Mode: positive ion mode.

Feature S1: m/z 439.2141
439.2144   60% = C15H31N6O9+ precursor; 407.1882   6% = C14H27N6O8+ (loss of CH4O); 288.1302   4% = C10H18N5O5+; 263.1461   100% = C8H19N6O4+; 246.1196   45% = C8H16N5O4+; 221.1244   36% = C7H17N4O4+; 204.0977   28% = C7H14N3O4+; 203.1139   4% = C7H15N4O3+; 186.0871   10% = C7H12N3O3+; 99.0441   5% = C5H7O2+
Assignment: C15H31N6O9+; most likely C15H30N6O9 as [M+H]+. No structure assigned. Class: Organooxygen compounds. Confidence 0.88. Observed at 0.4 min.

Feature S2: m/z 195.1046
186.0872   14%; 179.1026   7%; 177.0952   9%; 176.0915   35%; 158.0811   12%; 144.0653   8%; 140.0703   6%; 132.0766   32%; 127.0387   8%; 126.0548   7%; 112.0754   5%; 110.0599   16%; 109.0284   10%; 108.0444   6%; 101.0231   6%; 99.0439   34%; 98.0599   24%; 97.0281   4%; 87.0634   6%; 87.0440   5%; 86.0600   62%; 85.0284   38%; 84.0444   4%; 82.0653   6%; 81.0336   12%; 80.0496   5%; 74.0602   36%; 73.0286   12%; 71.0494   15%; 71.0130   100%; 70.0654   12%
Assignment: No confident formula. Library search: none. Observed at 0.4 min.

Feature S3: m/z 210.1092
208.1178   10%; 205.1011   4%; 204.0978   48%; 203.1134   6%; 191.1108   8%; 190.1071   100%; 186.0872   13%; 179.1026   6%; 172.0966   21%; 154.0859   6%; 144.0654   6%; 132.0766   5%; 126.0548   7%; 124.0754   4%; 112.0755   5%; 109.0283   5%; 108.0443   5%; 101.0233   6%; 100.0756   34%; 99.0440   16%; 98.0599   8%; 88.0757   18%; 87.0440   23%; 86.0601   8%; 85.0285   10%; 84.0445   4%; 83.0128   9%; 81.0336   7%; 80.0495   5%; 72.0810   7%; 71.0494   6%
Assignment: No confident formula. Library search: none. Observed at 0.4 min.

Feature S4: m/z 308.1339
264.1493   11%; 263.1461   100%; 247.1225   5%; 246.1198   45%; 221.1244   41%; 204.0977   30%; 203.1137   5%; 186.0873   12%; 179.1023   5%; 177.0950   6%; 176.0916   100% = C7H14NO4+; 158.0810   20% = C7H12NO3+; 144.0652   4% = C6H10NO3+; 140.0704   11% = C7H10NO2+; 112.0757   8% = C6H10NO+; 110.0600   19% = C6H8NO+; 100.0754   4% = C5H10NO+; 98.0599   26% = C5H8NO+; 97.0284   4% = C5H5O2+; 87.0439   6% = C4H7O2+; 86.0601   87% = C4H8NO+; 85.0284   12% = C4H5O2+; 82.0652   6% = C5H8N+; 81.0336   5% = C5H5O+; 74.0602   42% = C3H8NO+; 70.0655   14% = C4H8N+
Assignment: Ion formula probably C12H22NO8+. The call may need more than this one scan. Confidence 0.69. Observed at 0.4 min.

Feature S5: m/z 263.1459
263.1461   100% = C8H19N6O4+ precursor; 246.1195   50% = C8H16N5O4+ (loss of NH3); 221.1243   37% = C7H17N4O4+ (loss of CH2N2); 204.0977   46% = C7H14N3O4+ (loss of CH5N3); 203.1140   6% = C7H15N4O3+ (loss of CH4N2O); 186.0872   11% = C7H12N3O3+ (loss of CH7N3O); 179.1026   7% = C6H15N2O4+ (loss of C2H4N4); 168.0771   2% = C7H10N3O2+ (loss of CH9N3O2); 151.0502   2%; 144.0654   6%; 126.0547   5%; 109.0284   3%; 108.0442   5%; 98.0600   4% = C5H8NO+; 84.0444   2% = C4H6NO+; 80.0493   2% = C5H6N+
Assignment: Tentatively Streptidine, NC(N)=NC1C(O)C(O)C(O)C(N=C(N)N)C1O or a related isomer (C8H18N6O4, [M+H]+). Class: Organooxygen compounds. Confidence 0.51. Observed at 0.4 min.
Candidates for C8H18N6O4 [M+H]+, with the chance of each: 33% Streptidine, NC(N)=NC1C(O)C(O)C(O)C(N=C(N)N)C1O; 5% NN=CNC1C(O)C(O)C(O)C(N=C(N)N)C1O; 62% other

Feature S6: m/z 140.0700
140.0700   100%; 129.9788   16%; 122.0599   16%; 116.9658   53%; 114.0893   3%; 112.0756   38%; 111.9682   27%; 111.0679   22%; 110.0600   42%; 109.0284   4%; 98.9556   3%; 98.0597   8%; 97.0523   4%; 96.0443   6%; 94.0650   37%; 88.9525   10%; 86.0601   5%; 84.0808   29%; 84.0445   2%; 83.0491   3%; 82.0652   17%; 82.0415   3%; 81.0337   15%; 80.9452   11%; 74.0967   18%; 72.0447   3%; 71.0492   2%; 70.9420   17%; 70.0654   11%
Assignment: Losses from the precursor: H2O to 122.0599, CO to 112.0756, CH2O to 110.0600, CH2O2 to 94.0650. No confident formula. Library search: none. Observed at 0.4 min.

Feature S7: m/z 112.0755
112.0755   100% = C6H10NO+ precursor; 106.9627   3%; 97.0523   8%; 94.0651   27% = C6H8N+ (loss of H2O); 89.0019   4%; 88.9523   18%; 85.0649   4% = C5H9O+ (loss of HCN); 84.0808   47% = C5H10N+ (loss of CO); 84.0443   5% = C4H6NO+ (loss of C2H4); 83.0492   3% = C5H7O+ (loss of CH3N); 82.0650   14% = C5H8N+ (loss of CH2O); 81.0336   11% = C5H5O+ (loss of CH5N); 71.9406   2%; 71.9296   4%; 70.9420   27%; 70.0653   6% = C4H8N+ (loss of C2H2O)
Assignment: Ion formula probably C6H10NO+. Confidence 0.85. Observed at 0.4 min.

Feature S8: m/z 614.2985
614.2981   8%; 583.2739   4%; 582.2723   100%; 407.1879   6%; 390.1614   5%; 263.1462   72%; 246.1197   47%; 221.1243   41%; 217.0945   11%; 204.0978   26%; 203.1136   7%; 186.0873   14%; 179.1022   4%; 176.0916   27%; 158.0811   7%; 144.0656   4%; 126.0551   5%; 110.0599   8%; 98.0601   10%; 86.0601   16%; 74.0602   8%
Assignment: Losses from the precursor: CH4O to 582.2723. No confident formula. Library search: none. Observed at 0.4 min.

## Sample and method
Acquired on: Q Exactive
Study design: Validation of annotations of leucinostatins and streptomycins in culture extracts of a fungal symbiont (Penicillium/Ampelomyces). Authentic compounds were co-injected with the extract, with blank injections between samples.
Preparation in this study: Fungal mycelium culture extract, LC-MS/MS on Q Exactive with Scherzo column and inclusion list for leucinostatins and streptomycins; inter-sample blank injections.
Method: Q Exactive, Scherzo column
Run type: standard
Study: Fungal symbiont annotation validation
Keywords: Fungal symbiont
Repository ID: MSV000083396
